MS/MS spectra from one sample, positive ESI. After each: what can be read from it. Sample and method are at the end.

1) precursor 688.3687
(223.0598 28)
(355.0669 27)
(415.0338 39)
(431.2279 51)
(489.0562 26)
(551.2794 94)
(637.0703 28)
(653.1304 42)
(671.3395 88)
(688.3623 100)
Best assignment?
Losses from the precursor: NH3 to 671.3395. Ranked ion formulas (unconfirmed): C37H54NO11+ (score 0.27, explains 59%). Elutes at 3.8 min.

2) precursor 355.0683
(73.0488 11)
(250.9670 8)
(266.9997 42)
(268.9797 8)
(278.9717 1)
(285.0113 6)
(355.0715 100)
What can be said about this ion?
Likely siloxane background ion. Elutes at 4.0 min.

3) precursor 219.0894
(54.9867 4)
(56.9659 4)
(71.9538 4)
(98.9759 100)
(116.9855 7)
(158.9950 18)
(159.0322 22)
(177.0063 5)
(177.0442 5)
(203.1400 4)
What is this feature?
Likely metal adduct ion. Elutes at 4.3 min.

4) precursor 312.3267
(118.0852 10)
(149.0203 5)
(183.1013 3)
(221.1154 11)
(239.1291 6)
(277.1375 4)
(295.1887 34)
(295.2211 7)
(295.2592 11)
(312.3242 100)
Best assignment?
Unknown. Elutes at 4.5 min.

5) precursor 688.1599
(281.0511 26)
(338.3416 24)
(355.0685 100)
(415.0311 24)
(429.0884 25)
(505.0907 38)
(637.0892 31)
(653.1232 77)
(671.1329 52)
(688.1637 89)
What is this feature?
Losses from the precursor: NH3 to 671.1329, H2O + NH3 to 653.1232. Elutes at 4.5 min.

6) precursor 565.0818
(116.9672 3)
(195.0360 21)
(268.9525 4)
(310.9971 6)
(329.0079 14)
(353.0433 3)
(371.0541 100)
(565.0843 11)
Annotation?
Ranked ion formulas (unconfirmed): C16H27N2O16P2+ (score 0.14, explains 96%). Elutes at 4.6 min.

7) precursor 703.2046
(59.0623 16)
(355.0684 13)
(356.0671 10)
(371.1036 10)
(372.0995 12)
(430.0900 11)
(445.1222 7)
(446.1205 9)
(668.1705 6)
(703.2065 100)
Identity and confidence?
Losses from the precursor: H2O + NH3 to 668.1705. Low-mass fragments fit 59.0623 C2H7N2+. Elutes at 4.7 min.

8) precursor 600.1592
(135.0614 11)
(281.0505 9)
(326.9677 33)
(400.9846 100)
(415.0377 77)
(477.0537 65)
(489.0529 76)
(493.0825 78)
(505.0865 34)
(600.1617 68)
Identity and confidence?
Ranked ion formulas (unconfirmed): C25H30NO16+ (score 0.46, explains 88%). Elutes at 4.8 min.

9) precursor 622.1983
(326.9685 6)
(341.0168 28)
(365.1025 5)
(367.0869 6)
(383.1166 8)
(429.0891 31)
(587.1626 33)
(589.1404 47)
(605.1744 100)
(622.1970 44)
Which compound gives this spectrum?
Losses from the precursor: NH3 to 605.1744, H2O + NH3 to 587.1626. Elutes at 4.8 min.

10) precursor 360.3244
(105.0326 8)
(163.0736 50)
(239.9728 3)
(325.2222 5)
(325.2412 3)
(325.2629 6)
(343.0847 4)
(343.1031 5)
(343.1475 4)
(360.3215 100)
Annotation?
Composition C22H43NNaO+; not identified further. Another ion of the same compound would help confirm this. Elutes at 4.8 min.

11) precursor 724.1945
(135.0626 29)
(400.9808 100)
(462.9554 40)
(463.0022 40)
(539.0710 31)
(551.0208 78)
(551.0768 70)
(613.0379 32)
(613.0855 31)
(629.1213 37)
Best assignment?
Unknown. Elutes at 4.8 min.

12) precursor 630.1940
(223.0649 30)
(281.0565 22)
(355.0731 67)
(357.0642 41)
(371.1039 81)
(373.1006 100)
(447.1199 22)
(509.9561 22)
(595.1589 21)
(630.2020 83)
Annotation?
Losses from the precursor: H2O + NH3 to 595.1589. Ranked ion formulas (unconfirmed): C34H32NO11+ (score 0.10, explains 87%). Elutes at 4.8 min.

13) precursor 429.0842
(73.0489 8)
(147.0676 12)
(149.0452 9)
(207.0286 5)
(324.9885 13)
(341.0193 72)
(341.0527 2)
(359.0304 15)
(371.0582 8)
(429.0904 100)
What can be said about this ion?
Likely siloxane background ion. Elutes at 4.9 min.

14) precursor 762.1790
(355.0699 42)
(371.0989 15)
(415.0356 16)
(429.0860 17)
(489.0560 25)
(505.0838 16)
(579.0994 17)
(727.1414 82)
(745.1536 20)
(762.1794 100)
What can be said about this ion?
Losses from the precursor: NH3 to 745.1536, H2O + NH3 to 727.1414. Elutes at 5.0 min.

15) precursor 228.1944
(67.0556 20) "C5H7+"
(95.0868 20) "C7H11+"
(109.1014 14) "C8H13+"
(126.9374 14)
(149.0586 15)
(167.9633 30)
(175.1496 44) "C13H19+"
(193.1617 27)
(211.1704 30) "C13H23O2+"
(228.1973 100) "C13H26NO2+ (precursor)"
Best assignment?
[M+H]+ of C13H25NO2; best candidate, uncertain: 1-(heptan-2-ylamino)cyclopentane-1-carboxylic acid, CCCCCC(C)NC1(C(=O)O)CCCC1. Elutes at 5.2 min.
Ranked candidates for C13H25NO2 [M+H]+: 1-(heptan-2-ylamino)cyclopentane-1-carboxylic acid, CCCCCC(C)NC1(C(=O)O)CCCC1: 63% | other: 37%

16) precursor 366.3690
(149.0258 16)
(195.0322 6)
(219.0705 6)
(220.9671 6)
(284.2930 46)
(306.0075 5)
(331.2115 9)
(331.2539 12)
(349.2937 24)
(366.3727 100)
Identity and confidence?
Ion formula probably C24H48NO+. This scan alone may not settle the call. Elutes at 5.2 min.

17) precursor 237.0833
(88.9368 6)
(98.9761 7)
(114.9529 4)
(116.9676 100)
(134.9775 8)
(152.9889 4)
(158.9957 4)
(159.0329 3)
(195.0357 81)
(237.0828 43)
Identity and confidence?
Likely calcium adduct ion: CaC8H21O3S+. Elutes at 5.3 min.

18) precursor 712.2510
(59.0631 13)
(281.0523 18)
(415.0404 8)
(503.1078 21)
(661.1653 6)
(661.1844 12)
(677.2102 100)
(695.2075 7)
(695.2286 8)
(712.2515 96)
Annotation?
Losses from the precursor: H2O + NH3 to 677.2102. Elutes at 5.4 min.

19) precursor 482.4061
(133.0857 8)
(177.1114 7)
(252.2681 10) "C17H34N+"
(264.2691 95) "C18H34N+"
(282.2804 12)
(283.1737 49) "C12H27O7+"
(446.4304 13)
(464.4471 100)
(465.3827 16) "C25H53O7+"
(482.4049 86) "C25H56NO7+ (precursor)"
Annotation?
Ion formula probably C25H56NO7+. This scan alone may not settle the call. Elutes at 5.5 min.

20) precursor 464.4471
(149.0237 13)
(264.2674 100) "C18H34N+"
(282.2793 12) "C18H36NO+"
(339.3439 19)
(429.0875 15)
(435.3339 11)
(446.4328 14) "C30H56NO+"
(447.1210 11)
(447.3479 55)
(464.4469 76) "C30H58NO2+ (precursor)"
Annotation?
Ion formula probably C30H58NO2+. Likely class: Sphingolipids. Elutes at 5.6 min.

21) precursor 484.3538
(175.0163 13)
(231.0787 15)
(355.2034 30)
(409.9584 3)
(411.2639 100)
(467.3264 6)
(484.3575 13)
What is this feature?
Ranked ion formulas (unconfirmed): C29H46N3O3+ (score 0.54, explains 84%). If right, neutral C29H45N3O3, [M+H]+. Under C29H46N3O3+: main product ions: 467.3264 C29H43N2O3+, 411.2639 C25H35N2O3+, 355.2034 C21H27N2O3+. Elutes at 5.6 min.

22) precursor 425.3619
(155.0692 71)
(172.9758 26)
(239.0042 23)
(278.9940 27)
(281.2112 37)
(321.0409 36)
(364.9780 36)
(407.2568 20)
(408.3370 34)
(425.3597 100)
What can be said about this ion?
[M+H]+ of C26H48O4; best candidate, uncertain: DINCH, CC(C)CCCCCCOC(=O)C1CCCCC1C(=O)OCCCCCCC(C)C. Elutes at 5.8 min.

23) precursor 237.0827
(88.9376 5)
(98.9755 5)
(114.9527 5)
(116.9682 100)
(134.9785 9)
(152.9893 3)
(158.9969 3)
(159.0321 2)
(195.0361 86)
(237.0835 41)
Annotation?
Likely calcium adduct ion: CaC8H21O3S+. Elutes at 6.0 min.

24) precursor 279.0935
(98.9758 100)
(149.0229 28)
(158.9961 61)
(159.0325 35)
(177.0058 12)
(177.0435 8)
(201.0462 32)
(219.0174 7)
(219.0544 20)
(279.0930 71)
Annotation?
Likely metal adduct ion. Elutes at 6.0 min.

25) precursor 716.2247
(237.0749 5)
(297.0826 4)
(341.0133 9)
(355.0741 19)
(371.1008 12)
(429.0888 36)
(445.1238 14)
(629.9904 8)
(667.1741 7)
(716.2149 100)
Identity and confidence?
Likely siloxane background ion. Elutes at 6.1 min.

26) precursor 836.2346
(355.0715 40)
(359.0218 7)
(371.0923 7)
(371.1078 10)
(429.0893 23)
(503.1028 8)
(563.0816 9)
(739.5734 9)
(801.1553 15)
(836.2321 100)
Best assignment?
Likely siloxane background ion. This scan alone may not settle the call. Elutes at 6.1 min.

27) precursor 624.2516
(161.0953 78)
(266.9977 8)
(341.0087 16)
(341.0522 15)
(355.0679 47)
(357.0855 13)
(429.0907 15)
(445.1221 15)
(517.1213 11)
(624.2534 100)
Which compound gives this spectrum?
Likely siloxane background ion. This scan alone may not settle the call. Elutes at 6.2 min.

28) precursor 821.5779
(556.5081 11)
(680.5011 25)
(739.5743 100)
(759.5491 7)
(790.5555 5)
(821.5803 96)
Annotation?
Ion formula probably C44H83N2NaO8P+. Another ion of the same compound would help confirm this. Elutes at 6.2 min.

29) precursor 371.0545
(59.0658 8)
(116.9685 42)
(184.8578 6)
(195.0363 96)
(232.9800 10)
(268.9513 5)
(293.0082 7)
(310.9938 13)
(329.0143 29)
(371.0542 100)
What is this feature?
Likely metal adduct ion. This scan alone may not settle the call. Elutes at 6.5 min.

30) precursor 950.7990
(599.5031 19)
(601.5253 2)
(617.5156 5) "C39H69O5+"
(879.7419 100) "C57H99O6+"
(897.7488 7) "C57H101O7+"
(915.7641 12) "C57H103O8+"
(933.7770 54) "C57H105O9+"
(950.8044 27) "C57H108NO9+ (precursor)"
Identity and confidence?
Ion formula probably C57H108NO9+. Elutes at 6.5 min.

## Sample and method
Run type: standard
Material: lipid standards
Method: positive ion mode
Study: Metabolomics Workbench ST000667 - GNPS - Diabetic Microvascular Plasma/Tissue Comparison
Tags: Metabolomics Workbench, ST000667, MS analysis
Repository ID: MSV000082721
